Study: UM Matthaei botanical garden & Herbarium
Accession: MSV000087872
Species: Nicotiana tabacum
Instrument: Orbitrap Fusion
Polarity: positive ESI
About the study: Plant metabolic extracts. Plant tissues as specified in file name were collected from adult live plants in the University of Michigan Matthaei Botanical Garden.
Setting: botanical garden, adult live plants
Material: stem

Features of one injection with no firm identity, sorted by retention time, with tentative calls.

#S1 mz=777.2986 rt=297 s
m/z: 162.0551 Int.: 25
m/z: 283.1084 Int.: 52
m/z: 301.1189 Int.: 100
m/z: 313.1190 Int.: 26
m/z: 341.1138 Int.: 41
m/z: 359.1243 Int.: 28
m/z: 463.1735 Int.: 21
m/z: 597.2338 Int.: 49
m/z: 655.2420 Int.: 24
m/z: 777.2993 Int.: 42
Ion formula probably C39H45N4O13+. Likely class: Tetrapyrroles and derivatives. Confidence 0.59.
Peaks:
777.2993: C39H45N4O13+ (precursor)
463.1735: C22H27N2O9+
359.1243: C18H19N2O6+
341.1138: C18H17N2O5+
313.1190: C17H17N2O4+
301.1189: C16H17N2O4+
283.1084: C16H15N2O3+
162.0551: C9H8NO2+

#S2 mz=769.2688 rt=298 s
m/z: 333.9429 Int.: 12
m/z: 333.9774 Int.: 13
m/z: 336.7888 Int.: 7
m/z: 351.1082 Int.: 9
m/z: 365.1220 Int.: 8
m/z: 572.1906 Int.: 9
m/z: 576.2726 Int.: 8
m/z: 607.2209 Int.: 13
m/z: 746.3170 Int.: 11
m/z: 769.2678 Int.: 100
C37H46NaO16+; most likely C37H46O16 as [M+Na]+. No structure assigned. Likely class: Lignan glycosides. This scan alone may not settle the call. Confidence 0.87.
Peaks:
769.2678: C37H46NaO16+ (precursor)
572.1906: C29H32O12+•
351.1082: C17H19O8+
333.9774: C8H7NaO13+•

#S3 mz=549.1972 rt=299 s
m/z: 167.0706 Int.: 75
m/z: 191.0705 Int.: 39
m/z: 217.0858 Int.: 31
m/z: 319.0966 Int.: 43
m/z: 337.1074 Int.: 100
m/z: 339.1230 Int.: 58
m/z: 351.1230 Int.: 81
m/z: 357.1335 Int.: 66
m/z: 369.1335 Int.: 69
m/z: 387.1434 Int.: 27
Tentatively COc1cc(C2Oc3c(OC)cc(C=CC=O)cc3C2COC2OC(CO)C(O)C(O)C2O)cc(OC)c1O or a related isomer (C27H32O12, [M+H]+). Likely class: 2-arylbenzofuran flavonoids. Confidence 0.51.
Candidates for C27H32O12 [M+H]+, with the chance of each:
COc1cc(C2Oc3c(OC)cc(C=CC=O)cc3C2COC2OC(CO)C(O)C(O)C2O)cc(OC)c1O, p=27%
not listed, p=73%
Peaks:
387.1434: C21H23O7+
369.1335: C21H21O6+
357.1335: C20H21O6+
351.1230: C21H19O5+
339.1230: C20H19O5+
337.1074: C20H17O5+
217.0858: C13H13O3+
191.0705: C11H11O3+
167.0706: C9H11O3+

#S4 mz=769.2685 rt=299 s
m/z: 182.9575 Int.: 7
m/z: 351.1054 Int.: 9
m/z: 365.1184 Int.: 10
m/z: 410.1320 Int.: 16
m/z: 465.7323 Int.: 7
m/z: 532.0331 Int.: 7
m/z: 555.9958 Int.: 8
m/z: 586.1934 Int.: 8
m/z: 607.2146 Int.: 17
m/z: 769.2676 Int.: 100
C37H46NaO16+; most likely C37H46O16 as [M+Na]+. No structure assigned. Likely class: Lignan glycosides. This scan alone may not settle the call. Confidence 0.85.
Peaks:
769.2676: C37H46NaO16+ (precursor)
607.2146: C31H36NaO11+
586.1934: C26H34O15+•
410.1320: C30H18O2+•
365.1184: C25H17O3+
351.1054: C15H20NaO8+

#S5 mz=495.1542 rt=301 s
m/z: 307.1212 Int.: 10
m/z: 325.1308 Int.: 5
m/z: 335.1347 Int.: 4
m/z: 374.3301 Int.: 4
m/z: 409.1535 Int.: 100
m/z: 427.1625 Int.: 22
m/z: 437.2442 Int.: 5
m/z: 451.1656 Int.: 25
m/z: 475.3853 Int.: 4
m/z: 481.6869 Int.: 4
Ion formula probably C27H24N2NaO6+. This ion alone may not settle the call. Confidence 0.52.
Peaks:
451.1656: C26H24N2NaO4+ loss of CO2
409.1535: C24H22N2NaO3+ loss of C3H2O3
325.1308: C20H18N2NaO+
307.1212: C20H16N2Na+

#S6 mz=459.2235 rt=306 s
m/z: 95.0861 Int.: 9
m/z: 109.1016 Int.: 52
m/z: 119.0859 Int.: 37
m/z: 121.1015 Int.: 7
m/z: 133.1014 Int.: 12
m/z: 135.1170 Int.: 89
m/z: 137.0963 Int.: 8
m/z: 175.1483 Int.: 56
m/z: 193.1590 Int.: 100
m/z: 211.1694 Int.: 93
Tentatively CC1=CC(=O)CC(C)(C)C1CCC(C)OC1OC(COC(=O)CC(=O)O)C(O)C(O)C1O or a related isomer (C22H34O10, [M+H]+). Likely class: Fatty Acyls. Confidence 0.70.
Candidates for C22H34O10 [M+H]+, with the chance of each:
CC1=CC(=O)CC(C)(C)C1CCC(C)OC1OC(COC(=O)CC(=O)O)C(O)C(O)C1O, p=70%
not listed, p=30%
Peaks:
211.1694: C13H23O2+
193.1590: C13H21O+
175.1483: C13H19+
137.0963: C9H13O+
135.1170: C10H15+
133.1014: C10H13+
121.1015: C9H13+
119.0859: C9H11+
109.1016: C8H13+
95.0861: C7H11+

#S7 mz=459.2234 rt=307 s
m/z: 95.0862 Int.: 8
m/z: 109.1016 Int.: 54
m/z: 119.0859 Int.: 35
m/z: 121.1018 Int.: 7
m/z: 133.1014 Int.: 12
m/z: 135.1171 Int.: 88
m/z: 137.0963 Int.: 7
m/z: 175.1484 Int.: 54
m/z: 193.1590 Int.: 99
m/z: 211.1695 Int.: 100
Tentatively CC1=CC(=O)CC(C)(C)C1CCC(C)OC1OC(COC(=O)CC(=O)O)C(O)C(O)C1O or a related isomer (C22H34O10, [M+H]+). Likely class: Fatty Acyls. Confidence 0.70.
Candidates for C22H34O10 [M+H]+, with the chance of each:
CC1=CC(=O)CC(C)(C)C1CCC(C)OC1OC(COC(=O)CC(=O)O)C(O)C(O)C1O, p=70%
not listed, p=30%
Peaks:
211.1695: C13H23O2+
193.1590: C13H21O+
175.1484: C13H19+
137.0963: C9H13O+
135.1171: C10H15+
133.1014: C10H13+
121.1018: C9H13+
119.0859: C9H11+
109.1016: C8H13+
95.0862: C7H11+

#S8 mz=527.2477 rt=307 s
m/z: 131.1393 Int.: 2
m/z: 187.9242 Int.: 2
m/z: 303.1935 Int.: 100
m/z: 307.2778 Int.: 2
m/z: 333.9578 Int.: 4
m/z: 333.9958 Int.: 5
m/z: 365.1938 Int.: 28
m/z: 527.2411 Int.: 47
C24H40NaO11+; most likely C24H40O11 as [M+Na]+. No structure assigned. This scan alone may not settle the call. Confidence 0.76.
Peaks:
527.2411: C24H40NaO11+ (precursor)
365.1938: C18H30NaO6+
303.1935: C17H28NaO3+
